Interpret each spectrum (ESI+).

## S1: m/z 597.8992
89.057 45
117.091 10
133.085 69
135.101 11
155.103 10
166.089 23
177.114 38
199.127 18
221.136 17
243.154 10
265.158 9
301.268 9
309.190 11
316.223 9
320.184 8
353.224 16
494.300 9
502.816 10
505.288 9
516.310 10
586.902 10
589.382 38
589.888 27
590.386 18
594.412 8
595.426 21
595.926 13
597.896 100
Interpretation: By mass alone: 135.101 C6H15O3+, 117.091 C6H13O2+. Retention time: 359 s.

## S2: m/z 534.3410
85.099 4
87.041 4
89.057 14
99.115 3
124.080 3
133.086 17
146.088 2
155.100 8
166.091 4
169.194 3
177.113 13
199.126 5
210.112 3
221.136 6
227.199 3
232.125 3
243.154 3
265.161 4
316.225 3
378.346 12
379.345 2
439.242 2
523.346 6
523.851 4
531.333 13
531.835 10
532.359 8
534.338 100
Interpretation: By mass alone: 169.194 C12H25+, 133.086 C6H13O3+. Commonly read as 133.086 (polyethylene glycol unit), though other structures fit. Retention time: 360 s.

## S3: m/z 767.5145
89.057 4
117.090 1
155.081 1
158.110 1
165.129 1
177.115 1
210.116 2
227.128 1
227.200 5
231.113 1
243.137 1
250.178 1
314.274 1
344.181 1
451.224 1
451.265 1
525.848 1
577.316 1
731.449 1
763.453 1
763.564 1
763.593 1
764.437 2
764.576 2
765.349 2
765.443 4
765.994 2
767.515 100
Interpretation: Tentative composition C37H76NaO14+. Another ion of the same compound would help confirm this. Retention time: 361 s.

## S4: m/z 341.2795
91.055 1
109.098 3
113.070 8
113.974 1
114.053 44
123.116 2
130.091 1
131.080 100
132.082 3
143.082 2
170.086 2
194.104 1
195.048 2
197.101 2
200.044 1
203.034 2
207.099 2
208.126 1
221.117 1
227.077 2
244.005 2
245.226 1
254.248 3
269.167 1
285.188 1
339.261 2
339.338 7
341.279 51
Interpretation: The ion is C19H37N2O3+. A better scan would help confirm this. Retention time: 363 s.

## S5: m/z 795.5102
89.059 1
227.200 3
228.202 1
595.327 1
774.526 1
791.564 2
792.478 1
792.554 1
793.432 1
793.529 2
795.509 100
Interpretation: Tentative composition C38H76NaO15+. Another ion of the same compound would help confirm this. Retention time: 365 s.

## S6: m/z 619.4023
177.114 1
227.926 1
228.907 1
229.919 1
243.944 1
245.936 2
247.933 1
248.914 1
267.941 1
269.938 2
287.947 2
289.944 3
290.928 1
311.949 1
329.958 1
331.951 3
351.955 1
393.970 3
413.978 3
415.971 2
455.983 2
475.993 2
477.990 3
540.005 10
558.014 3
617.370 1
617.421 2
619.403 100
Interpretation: Tentative composition C30H60NaO11+. A better scan would help confirm this. Retention time: 366 s.

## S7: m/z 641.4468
85.099 2
87.045 2
89.056 10
133.083 12
134.092 2
144.075 1
177.115 9
188.106 1
189.045 1
221.135 2
227.201 100 C14H27O2+
228.202 16
243.154 1
271.224 2
290.729 2
359.279 3
433.275 2
623.370 1
625.406 3
627.461 1
637.895 2
638.357 1
638.505 2
639.343 2
639.403 4
639.509 2
639.945 2
641.444 11 C32H65O12+ (precursor)
Interpretation: Tentative composition C32H65O12+. Another ion of the same compound would help confirm this. Estimated probability 0.79. Retention time: 366 s.

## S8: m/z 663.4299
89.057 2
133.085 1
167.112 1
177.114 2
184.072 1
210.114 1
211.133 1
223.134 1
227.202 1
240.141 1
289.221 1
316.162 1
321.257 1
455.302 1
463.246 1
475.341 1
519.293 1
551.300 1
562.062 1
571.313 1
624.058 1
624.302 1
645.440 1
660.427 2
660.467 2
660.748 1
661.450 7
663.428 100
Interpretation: The ion is C32H64NaO12+. Another ion of the same compound would help confirm this. Retention time: 367 s.
